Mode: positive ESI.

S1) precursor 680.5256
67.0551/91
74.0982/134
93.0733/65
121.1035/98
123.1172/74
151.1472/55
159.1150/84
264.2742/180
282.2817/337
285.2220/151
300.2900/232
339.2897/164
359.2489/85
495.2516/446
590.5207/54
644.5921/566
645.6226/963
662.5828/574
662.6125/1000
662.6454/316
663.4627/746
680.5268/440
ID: By mass alone: 123.1172 C9H15+, 67.0551 C5H7+. RT = 10.4 min

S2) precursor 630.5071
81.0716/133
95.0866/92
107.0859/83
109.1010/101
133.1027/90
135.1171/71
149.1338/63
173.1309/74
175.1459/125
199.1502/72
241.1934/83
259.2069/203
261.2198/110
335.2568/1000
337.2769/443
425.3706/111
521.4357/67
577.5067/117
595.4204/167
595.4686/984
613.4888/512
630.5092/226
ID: The ion is C39H68NO5+. A better scan would help confirm this. RT = 10.4 min

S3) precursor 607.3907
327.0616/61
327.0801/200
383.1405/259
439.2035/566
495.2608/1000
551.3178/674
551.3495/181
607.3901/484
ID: No annotation. RT = 10.4 min

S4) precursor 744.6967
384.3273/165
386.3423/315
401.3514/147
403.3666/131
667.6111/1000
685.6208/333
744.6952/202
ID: Mass differences fit C3H9N to 685.6208. Formula candidates: C47H90N3O3+ (89% of fragment height). RT = 10.4 min

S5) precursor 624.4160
383.1361/78
439.1760/51
439.2043/271 (C26H32O4P+)
495.2651/864 (C30H40O4P+)
551.3244/570
589.4745/52
606.5759/62
607.3910/1000 (C38H56O4P+ loss of NH3)
608.3940/42
ID: Tentative composition C38H59NO4P+. Estimated probability 0.64. RT = 10.4 min.
Candidates for C38H55O4P [M+NH4]+, with the chance of each: CC(C)(C)c1ccc(OP(=O)(Oc2ccc(C(C)(C)C)cc2C(C)(C)C)Oc2ccc(C(C)(C)C)cc2C(C)(C)C)cc1 (in silico) 17%; none of these 83%

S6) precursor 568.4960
95.0862/102 (C7H11+)
119.0875/140
133.1019/65 (C10H13+)
135.1164/80 (C10H15+)
233.2278/62 (C17H29+)
237.2179/130
245.2277/76 (C18H29+)
250.2536/350 (C17H32N+)
253.2214/77
255.2395/64
262.2545/1000 (C18H32N+)
276.2374/68
280.2603/142
320.2519/58
514.4714/55
520.4725/422 (C33H62NO3+ loss of CH4O2)
532.4821/353
550.4553/123
550.4838/913 (C34H64NO4+ loss of H2O)
550.5259/132
551.5170/208
568.5009/183 (C34H66NO5+ precursor)
ID: A weak lead: Cer 34:2;O4, C34H65NO5, [M+H]+. A better scan would help confirm this. Estimated probability 0.88. RT = 10.4 min

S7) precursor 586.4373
147.0673/41
281.0500/89
306.1251/58 (C16H21NO3P+)
326.9663/45
362.1890/152 (C20H29NO3P+)
418.2528/287 (C24H37NO3P+)
474.3128/1000 (C28H45NO3P+)
530.3759/583 (C32H53NO3P+ loss of C4H8)
586.4363/590 (C36H61NO3P+ precursor)
ID: Ion C36H61NO3P+, likely [M+H]+ of C36H60NO3P; structure open. Class: Benzene and substituted derivatives. Estimated probability 0.81. RT = 10.5 min.
Candidates for C36H60NO3P [M+H]+, with the chance of each: CCCCN(CCCC)P(=O)(Oc1ccc(C(C)(C)C)cc1C(C)(C)C)Oc1ccc(C(C)(C)C)cc1C(C)(C)C (in silico) 11%; CC(C)(C)c1cc(C(C)(C)C)c(OP(N)(=O)Oc2c(C(C)(C)C)cc(C(C)(C)C)cc2C(C)(C)C)c(C(C)(C)C)c1 (in silico) 3%; none of these 86%

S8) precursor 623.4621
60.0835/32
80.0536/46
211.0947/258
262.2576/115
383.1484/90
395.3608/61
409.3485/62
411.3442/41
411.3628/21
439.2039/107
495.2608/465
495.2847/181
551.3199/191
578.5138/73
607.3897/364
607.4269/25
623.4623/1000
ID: Tentative composition C38H64NaO5+. Another ion of the same compound would help confirm this. RT = 10.4 min

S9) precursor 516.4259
43.0575/68
71.0881/164
83.0841/50
99.0813/265 (C6H11O+)
123.1193/40
215.1258/1000
383.3058/758
383.3380/285
439.3457/51
439.3799/607 (C27H51O4+ loss of C2H7NO2)
481.3480/80
516.4281/207 (C29H58NO6+ precursor)
ID: Tentative composition C29H58NO6+. A better scan would help confirm this. Estimated probability 0.77. RT = 10.4 min

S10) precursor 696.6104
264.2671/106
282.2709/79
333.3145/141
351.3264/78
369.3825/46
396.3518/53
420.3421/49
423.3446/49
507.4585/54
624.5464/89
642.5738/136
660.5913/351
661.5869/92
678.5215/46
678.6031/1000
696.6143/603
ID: Mass differences fit H2O to 678.6031, 2 H2O to 660.5913. RT = 10.4 min

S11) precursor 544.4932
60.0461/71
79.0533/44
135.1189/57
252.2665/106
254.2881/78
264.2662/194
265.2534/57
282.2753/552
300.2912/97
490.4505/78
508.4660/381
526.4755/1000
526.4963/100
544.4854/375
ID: Tentative composition C32H66NO5+. Another ion of the same compound would help confirm this. RT = 10.4 min

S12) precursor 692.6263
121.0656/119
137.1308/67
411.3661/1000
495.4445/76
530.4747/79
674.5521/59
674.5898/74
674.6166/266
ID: Mass differences fit H2O to 674.6166. By mass alone: 121.0656 C8H9O+. RT = 10.4 min

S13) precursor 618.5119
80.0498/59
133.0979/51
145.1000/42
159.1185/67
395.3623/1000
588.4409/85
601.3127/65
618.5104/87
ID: Tentative composition C38H68NO5+. A better scan would help confirm this. RT = 10.4 min

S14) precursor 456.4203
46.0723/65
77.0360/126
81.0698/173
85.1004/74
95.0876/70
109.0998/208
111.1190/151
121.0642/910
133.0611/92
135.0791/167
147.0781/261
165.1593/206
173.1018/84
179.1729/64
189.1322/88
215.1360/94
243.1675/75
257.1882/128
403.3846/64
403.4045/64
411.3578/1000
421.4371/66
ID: Tentative composition C31H54NO+. A better scan would help confirm this. RT = 10.4 min

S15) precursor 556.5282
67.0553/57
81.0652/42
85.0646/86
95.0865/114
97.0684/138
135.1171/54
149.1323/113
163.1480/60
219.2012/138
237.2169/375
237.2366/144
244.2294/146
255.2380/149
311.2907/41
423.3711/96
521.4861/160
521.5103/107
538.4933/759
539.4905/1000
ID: Tentative composition C34H70NO4+. RT = 10.4 min

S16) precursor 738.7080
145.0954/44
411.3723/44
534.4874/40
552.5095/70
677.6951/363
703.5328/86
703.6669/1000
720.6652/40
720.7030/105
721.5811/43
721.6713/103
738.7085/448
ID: Formula candidates: C50H92NO2+ (52% of fragment height). RT = 10.4 min

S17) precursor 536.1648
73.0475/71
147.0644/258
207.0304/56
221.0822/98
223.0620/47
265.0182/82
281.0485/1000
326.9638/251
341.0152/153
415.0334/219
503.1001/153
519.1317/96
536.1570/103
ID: Likely siloxane background ion. Estimated probability 0.95. RT = 10.5 min

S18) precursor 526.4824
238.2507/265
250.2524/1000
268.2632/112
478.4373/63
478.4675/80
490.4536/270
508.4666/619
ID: The ion is C32H64NO4+. RT = 10.4 min

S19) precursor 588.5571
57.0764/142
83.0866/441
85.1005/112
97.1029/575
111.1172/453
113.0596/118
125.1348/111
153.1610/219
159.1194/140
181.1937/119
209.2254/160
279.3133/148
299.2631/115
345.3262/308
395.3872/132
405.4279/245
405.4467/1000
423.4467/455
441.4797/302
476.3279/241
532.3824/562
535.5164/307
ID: By mass alone: 111.1172 C8H15+, 85.1005 C6H13+, 83.0866 C6H11+. RT = 10.4 min

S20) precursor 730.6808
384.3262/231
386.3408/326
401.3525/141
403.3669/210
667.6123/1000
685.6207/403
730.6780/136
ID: Mass differences fit C2H7N to 685.6207. Formula candidates: C46H88N3O3+ (100% of fragment height). RT = 10.4 min

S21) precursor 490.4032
80.0505/1000 (C5H6N+)
109.1017/41 (C8H13+)
121.0648/161 (C8H9O+)
411.3550/227
ID: Tentative composition C34H52NO+. Estimated probability 0.77. RT = 10.4 min

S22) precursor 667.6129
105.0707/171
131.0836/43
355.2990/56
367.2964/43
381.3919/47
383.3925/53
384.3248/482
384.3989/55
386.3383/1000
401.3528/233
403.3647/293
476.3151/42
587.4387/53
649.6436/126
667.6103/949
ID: Tentative composition C44H79N2O2+. Another ion of the same compound would help confirm this. RT = 10.4 min

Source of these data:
Source given for the study: unidentified soil organisms
Instrument: TripleTOF 5600
Material: soil
Method: positive mode, TripleTOF 5600
Dataset: Nitrogen deposition soil samples
Accession: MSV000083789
